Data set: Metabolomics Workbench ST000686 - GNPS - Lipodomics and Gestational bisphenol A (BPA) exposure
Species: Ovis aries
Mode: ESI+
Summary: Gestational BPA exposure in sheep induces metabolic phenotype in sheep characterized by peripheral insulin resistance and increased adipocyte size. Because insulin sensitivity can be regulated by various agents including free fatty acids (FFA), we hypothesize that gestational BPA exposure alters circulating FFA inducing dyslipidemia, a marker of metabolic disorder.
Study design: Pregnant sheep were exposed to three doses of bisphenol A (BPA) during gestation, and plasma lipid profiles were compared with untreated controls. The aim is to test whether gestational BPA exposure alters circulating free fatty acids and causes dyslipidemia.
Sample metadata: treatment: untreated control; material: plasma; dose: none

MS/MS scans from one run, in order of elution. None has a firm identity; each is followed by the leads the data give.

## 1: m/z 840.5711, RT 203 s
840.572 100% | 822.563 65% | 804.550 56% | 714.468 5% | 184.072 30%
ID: Mass differences fit H2O to 822.563, 2 H2O to 804.550.

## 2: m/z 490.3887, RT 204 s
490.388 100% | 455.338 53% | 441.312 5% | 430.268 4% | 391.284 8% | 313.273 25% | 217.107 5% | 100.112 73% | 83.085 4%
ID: Ion C30H52NO4+, likely [M+H]+ of C30H51NO4; structure open. Likely class: Steroids and steroid derivatives. Confidence 0.74.
Peak assignments: m/z 83.085 C6H11+; m/z 100.112 C6H14N+; m/z 313.273 C19H37O3+ (C11H15NO lost); m/z 391.284 C24H39O4+ (C6H13N lost); m/z 490.388 C30H52NO4+ (precursor)

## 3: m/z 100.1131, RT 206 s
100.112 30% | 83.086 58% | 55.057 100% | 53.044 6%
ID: Mass differences fit NH3 to 83.086. By mass alone: 83.086 C6H11+.

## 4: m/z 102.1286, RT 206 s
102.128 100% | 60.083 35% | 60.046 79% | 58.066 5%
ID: Ion formula probably C6H16N+.

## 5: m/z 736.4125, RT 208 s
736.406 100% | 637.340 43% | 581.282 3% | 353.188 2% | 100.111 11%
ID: Tentative formulas, best first: C35H62NO15+, score 0.21. By mass alone: 100.111 C6H14N+.

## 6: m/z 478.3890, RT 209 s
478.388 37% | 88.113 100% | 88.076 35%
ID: Ion formula probably C29H52NO4+. Likely class: Steroids and steroid derivatives. Confidence 0.64.
Peak assignments: m/z 88.076 C4H10NO+; m/z 88.113 C5H14N+; m/z 478.388 C29H52NO4+ (precursor)

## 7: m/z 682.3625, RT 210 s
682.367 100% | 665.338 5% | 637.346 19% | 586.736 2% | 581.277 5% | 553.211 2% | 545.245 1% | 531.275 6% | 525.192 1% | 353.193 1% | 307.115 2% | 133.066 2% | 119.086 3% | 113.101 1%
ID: Mass differences fit NH3 to 665.338. By mass alone: 119.086 C9H11+.

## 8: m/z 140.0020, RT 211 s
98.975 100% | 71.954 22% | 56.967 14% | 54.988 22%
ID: Likely inorganic or metal-containing ion. This scan alone may not settle the call. Confidence 0.66.

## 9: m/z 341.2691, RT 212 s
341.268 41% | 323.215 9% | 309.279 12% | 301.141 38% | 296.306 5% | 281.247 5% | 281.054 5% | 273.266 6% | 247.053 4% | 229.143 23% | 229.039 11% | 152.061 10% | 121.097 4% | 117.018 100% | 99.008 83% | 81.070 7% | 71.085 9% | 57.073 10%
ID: Likely Bis(2-ethylhexyl), CCCCC(CC)COC(=O)C=CC(=O)OCC(CC)CCCC (C20H36O4, [M+H]+). Confidence 0.75.
Ranked candidates for C20H36O4 [M+H]+: Bis(2-ethylhexyl), CCCCC(CC)COC(=O)C=CC(=O)OCC(CC)CCCC: 0.75; other: 0.25
Peak assignments: m/z 71.085 C5H11+; m/z 81.070 C6H9+; m/z 99.008 C4H3O3+; m/z 117.018 C4H5O4+; m/z 229.143 C12H21O4+ (*OC(=O)C=CC(=O)OCC(CC)CCCC); m/z 281.247 C18H33O2+ (C2H4O2 lost); m/z 341.268 C20H37O4+ (precursor)

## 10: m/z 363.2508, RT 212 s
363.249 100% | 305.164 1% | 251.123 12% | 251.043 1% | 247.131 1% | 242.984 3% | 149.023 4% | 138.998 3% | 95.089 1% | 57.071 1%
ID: Ion formula probably C20H36NaO4+. This scan alone may not settle the call.

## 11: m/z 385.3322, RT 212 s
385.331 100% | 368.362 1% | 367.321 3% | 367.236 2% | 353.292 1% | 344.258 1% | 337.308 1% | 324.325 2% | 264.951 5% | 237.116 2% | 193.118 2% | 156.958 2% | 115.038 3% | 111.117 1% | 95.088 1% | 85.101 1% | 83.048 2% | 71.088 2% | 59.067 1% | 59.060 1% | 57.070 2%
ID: Mass differences fit H2O to 367.321. By mass alone: 111.117 C8H15+, 85.101 C6H13+, 59.060 C2H7N2+, 57.070 C4H9+.

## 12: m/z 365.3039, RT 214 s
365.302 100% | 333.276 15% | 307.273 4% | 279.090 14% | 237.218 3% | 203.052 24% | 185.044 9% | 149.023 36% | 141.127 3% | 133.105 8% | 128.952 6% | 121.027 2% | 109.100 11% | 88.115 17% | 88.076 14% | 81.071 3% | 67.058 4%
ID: By mass alone: 88.076 C4H10NO+, 81.071 C6H9+.

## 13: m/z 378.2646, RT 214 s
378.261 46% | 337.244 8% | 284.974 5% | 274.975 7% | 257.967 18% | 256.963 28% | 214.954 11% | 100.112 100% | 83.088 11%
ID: Ion C22H36NO4+, likely [M+H]+ of C22H35NO4; structure open. Confidence 0.85.
Peak assignments: m/z 100.112 C6H14N+; m/z 378.261 C22H36NO4+ (precursor)

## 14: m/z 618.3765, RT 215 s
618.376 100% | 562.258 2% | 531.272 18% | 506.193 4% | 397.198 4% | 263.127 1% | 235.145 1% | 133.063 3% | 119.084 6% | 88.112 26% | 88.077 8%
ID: By mass alone: 88.112 C5H14N+, 88.077 C4H10NO+.

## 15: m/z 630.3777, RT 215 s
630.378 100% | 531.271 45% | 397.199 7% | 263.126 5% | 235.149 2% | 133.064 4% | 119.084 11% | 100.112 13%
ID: Tentative formulas, best first: C32H57NO9P+, score 0.24; C39H52NO6+, score 0.16. By mass alone: 100.112 C6H14N+.

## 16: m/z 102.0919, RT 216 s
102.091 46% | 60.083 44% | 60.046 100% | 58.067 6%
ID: Ion formula probably C5H12NO+.

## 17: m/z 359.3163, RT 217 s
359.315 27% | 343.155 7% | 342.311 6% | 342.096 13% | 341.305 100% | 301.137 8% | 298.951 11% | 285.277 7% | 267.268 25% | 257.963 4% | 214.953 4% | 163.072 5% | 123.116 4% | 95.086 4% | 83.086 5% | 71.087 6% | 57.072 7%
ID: Likely the lipid MG 18:0 (C21H42O4, [M+H]+). Confidence 0.73.
Peak assignments: m/z 83.086 C6H11+; m/z 95.086 C7H11+; m/z 123.116 C9H15+; m/z 267.268 C18H35O+ (C3H8O3 lost); m/z 285.277 C18H37O2+ (C3H6O2 lost); m/z 341.305 C21H41O3+ (H2O lost); m/z 359.315 C21H43O4+ (precursor)

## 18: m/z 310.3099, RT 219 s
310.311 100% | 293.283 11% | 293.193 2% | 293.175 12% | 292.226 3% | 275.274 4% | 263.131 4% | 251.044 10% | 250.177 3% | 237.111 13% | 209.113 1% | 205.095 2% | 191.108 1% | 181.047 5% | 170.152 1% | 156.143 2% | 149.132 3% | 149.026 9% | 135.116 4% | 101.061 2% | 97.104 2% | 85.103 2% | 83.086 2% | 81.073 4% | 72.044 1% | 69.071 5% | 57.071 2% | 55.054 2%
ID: Ion formula probably C20H40NO+.

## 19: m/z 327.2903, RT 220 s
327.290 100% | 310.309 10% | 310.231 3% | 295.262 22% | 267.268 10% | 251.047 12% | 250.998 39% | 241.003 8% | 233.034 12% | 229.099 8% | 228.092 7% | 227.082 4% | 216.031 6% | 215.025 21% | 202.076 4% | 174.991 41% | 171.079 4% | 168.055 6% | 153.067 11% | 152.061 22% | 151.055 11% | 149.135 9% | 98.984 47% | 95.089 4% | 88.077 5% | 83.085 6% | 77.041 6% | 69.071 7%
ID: Mass differences fit C2H4O2 to 267.268. By mass alone: 88.077 C4H10NO+, 83.085 C6H11+, 69.071 C5H9+.
